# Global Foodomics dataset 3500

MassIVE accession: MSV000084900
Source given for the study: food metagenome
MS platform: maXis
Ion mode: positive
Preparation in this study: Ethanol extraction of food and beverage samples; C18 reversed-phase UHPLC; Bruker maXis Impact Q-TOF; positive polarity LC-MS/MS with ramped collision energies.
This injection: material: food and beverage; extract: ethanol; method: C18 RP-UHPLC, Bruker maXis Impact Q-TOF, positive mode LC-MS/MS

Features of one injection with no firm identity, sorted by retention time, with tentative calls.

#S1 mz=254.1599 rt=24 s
large	195.112 [C10H15N2O2+ (CH5N3 lost)]
medium	125.070 [C6H9N2O+ (C5H11N3O lost)] 167.117 [C9H15N2O+ (C2H5N3O lost)] 194.128 [C10H16N3O+ (CH4N2O lost)] 254.160 [precursor]
small	98.059 [C5H8NO+ (C6H12N4O lost)] 122.096 126.074 154.074 166.133 168.119 196.114
Assignment: [M+H]+ of C11H19N5O2; a weak lead is Verpacamide A, NC(N)=NCCCC1NC(=O)C2CCCN2C1=O or something close to it. Likely class: Carboxylic acids and derivatives. (p = 0.68).
Structure candidates for C11H19N5O2 [M+H]+, most likely first: Verpacamide A, NC(N)=NCCCC1NC(=O)C2CCCN2C1=O, p=0.68; something else, p=0.32

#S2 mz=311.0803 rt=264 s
large	156.076 [C6H10N3O2+ (C6H5NO2S lost)]
medium	108.044 [C6H6NO+] 156.011 [C6H6NO2S+ (C6H9N3O2 lost)]
small	92.049 [C6H6N+] 93.054 110.060 127.050 [C5H7N2O2+ (C7H8N2O2S lost)] 141.052 154.060 [C6H8N3O2+ (C6H7NO2S lost)] 155.067 157.048 157.078 158.005 173.056 [C6H9N2O4+ (C6H6N2S lost)] 218.023 [C6H8N3O4S+ (C6H7N lost)] 230.079 245.102 311.080 [precursor]
Assignment: [M+H]+ of C12H14N4O4S, probably Sulfadimethoxine, COc1cc(NS(=O)(=O)c2ccc(N)cc2)nc(OC)n1. Likely class: Benzene and substituted derivatives. (p = 0.79).
Structure candidates for C12H14N4O4S [M+H]+, most likely first: Sulfadimethoxine, COc1cc(NS(=O)(=O)c2ccc(N)cc2)nc(OC)n1, p=0.79; sulphamoprine, COc1cc(OC)nc(NS(=O)(=O)c2ccc(N)cc2)n1, p=0.09; Sulfadoxine, COc1ncnc(NS(=O)(=O)c2ccc(N)cc2)c1OC, p=0.05; something else, p=0.07

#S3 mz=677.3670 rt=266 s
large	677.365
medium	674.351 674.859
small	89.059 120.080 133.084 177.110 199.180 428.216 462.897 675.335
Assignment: Composition C36H49N6O7+; not identified further. A better scan would help confirm this.

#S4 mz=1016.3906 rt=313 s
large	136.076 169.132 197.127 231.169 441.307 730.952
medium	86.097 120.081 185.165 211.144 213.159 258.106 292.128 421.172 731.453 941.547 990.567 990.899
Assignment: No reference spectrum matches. No confident formula. Low-mass fragments fit 120.081 C8H10N+, 86.097 C5H12N+.

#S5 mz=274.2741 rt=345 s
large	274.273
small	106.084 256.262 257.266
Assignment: Composition C16H36NO2+; not identified further.

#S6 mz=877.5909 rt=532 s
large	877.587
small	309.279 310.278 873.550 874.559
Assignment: Best ion formula, uncertain: C44H86NaO15+. This ion alone may not settle the call.

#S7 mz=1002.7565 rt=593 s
large	306.278 [C20H36NO+] 599.505 [C39H67O4+]
medium	307.283 600.507
small	109.101 123.118 263.238 308.292 309.293 597.489 601.514
Assignment: Ion C59H105NO9P+, likely [M+H]+ of C59H104NO9P; structure open. Likely class: Glycerophospholipids. (p = 0.94).
Structure candidates for C59H104NO9P [M+H]+, most likely first: CCCCCC=CCC=CCCCCCCCC(=O)NCCOP(=O)(O)OCC(COC(=O)CCCCCCCC=CCC=CCCCCC)OC(=O)CCCCCCCC=CCC=CCCCCC, p=0.30; CCCC=CCC=CCCCCCCCC(=O)OCC(COP(=O)(O)OCCNC(=O)CCCCCCCC=CCC=CCCCCC)OC(=O)CCCCCCCCCC=CCC=CCCCCC, p=0.06; something else, p=0.64

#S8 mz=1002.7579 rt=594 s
large	306.279 [C20H36NO+]
medium	307.282 599.502 [C39H67O4+] 600.507
small	263.223 263.240 304.262 308.294 [C20H38NO+] 599.434 601.515
Assignment: Ion C59H105NO9P+, likely [M+H]+ of C59H104NO9P; structure open. Likely class: Glycerophospholipids. (p = 0.94).
Structure candidates for C59H104NO9P [M+H]+, most likely first: CCCCCC=CCC=CCCCCCCCC(=O)NCCOP(=O)(O)OCC(COC(=O)CCCCCCCC=CCC=CCCCCC)OC(=O)CCCCCCCC=CCC=CCCCCC, p=0.30; CCCC=CCC=CCCCCCCCC(=O)OCC(COP(=O)(O)OCCNC(=O)CCCCCCCC=CCC=CCCCCC)OC(=O)CCCCCCCCCC=CCC=CCCCCC, p=0.06; something else, p=0.64

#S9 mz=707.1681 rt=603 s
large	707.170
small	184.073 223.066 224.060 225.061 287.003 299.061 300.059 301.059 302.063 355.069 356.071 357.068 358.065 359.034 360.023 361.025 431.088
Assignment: Reads as siloxane background ion. A better scan would help confirm this. (p = 0.93)

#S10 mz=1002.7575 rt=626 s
large	306.279 [C20H36NO+] 599.505
medium	307.283 600.511
small	263.233 304.263 308.293 [C20H38NO+] 428.249 597.490 601.517
Assignment: Ion C59H105NO9P+, likely [M+H]+ of C59H104NO9P; structure open. Likely class: Glycerophospholipids. (p = 0.94).
Structure candidates for C59H104NO9P [M+H]+, most likely first: CCCCCC=CCC=CCCCCCCCC(=O)NCCOP(=O)(O)OCC(COC(=O)CCCCCCCC=CCC=CCCCCC)OC(=O)CCCCCCCC=CCC=CCCCCC, p=0.30; CCCC=CCC=CCCCCCCCC(=O)OCC(COP(=O)(O)OCCNC(=O)CCCCCCCC=CCC=CCCCCC)OC(=O)CCCCCCCCCC=CCC=CCCCCC, p=0.06; something else, p=0.64

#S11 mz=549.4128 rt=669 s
large	355.281 [C19H40NaO4+ (C12H18O2 lost)] 549.412 [precursor]
medium	377.266 [C21H38NaO4+ (C10H20O2 lost)] 383.310
small	81.069 [C6H9+] 155.144 298.346 356.288 405.291 406.304
Assignment: Ion C31H58NaO6+, likely [M+Na]+ of C31H58O6; structure open. Likely class: Glycerolipids. A better scan would help confirm this. (p = 0.93)

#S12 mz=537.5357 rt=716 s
large	282.279 [C18H36NO+]
medium	283.284 299.305 [C18H39N2O+]
small	281.294 [C18H37N2+] 284.281 300.307 537.535 [precursor]
Assignment: [M+H]+ of C34H68N2O2; a weak lead is N-[2-(hexadecanoylamino)ethyl]hexadecanamide, CCCCCCCCCCCCCCCC(=O)NCCNC(=O)CCCCCCCCCCCCCCC or something close to it. Likely class: Fatty Acyls. (p = 0.68).
Structure candidates for C34H68N2O2 [M+H]+, most likely first: N-[2-(hexadecanoylamino)ethyl]hexadecanamide, CCCCCCCCCCCCCCCC(=O)NCCNC(=O)CCCCCCCCCCCCCCC, p=0.68; something else, p=0.32

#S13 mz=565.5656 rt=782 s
large	282.277 [C18H36NO+] 310.309 [C20H40NO+]
medium	281.293 283.279 299.306 [C18H39N2O+] 311.315 327.337 [C20H43N2O+]
small	90.976 158.963 226.948 300.310 309.328 [C20H41N2+] 328.340 563.379 565.565 [precursor]
Assignment: [M+H]+ of C36H72N2O2; a weak lead is N-[2-(hexadecanoylamino)ethyl]octadecanamide, CCCCCCCCCCCCCCCCCC(=O)NCCNC(=O)CCCCCCCCCCCCCCC or something close to it. Likely class: Fatty Acyls. (p = 0.55).
Structure candidates for C36H72N2O2 [M+H]+, most likely first: N-[2-(hexadecanoylamino)ethyl]octadecanamide, CCCCCCCCCCCCCCCCCC(=O)NCCNC(=O)CCCCCCCCCCCCCCC, p=0.55; something else, p=0.45

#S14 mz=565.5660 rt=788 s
large	282.278 [C18H36NO+] 310.310 [C20H40NO+]
medium	226.949 281.296 [C18H37N2+] 299.305 [C18H39N2O+] 309.327 [C20H41N2+] 311.317 327.337 [C20H43N2O+]
small	90.976 158.963 184.889 283.279 365.103 563.376 565.566 [precursor]
Assignment: [M+H]+ of C36H72N2O2; probably N-[2-(hexadecanoylamino)ethyl]octadecanamide, CCCCCCCCCCCCCCCCCC(=O)NCCNC(=O)CCCCCCCCCCCCCCC or a near isomer. Likely class: Fatty Acyls. (p = 0.75).
Structure candidates for C36H72N2O2 [M+H]+, most likely first: N-[2-(hexadecanoylamino)ethyl]octadecanamide, CCCCCCCCCCCCCCCCCC(=O)NCCNC(=O)CCCCCCCCCCCCCCC, p=0.75; something else, p=0.25
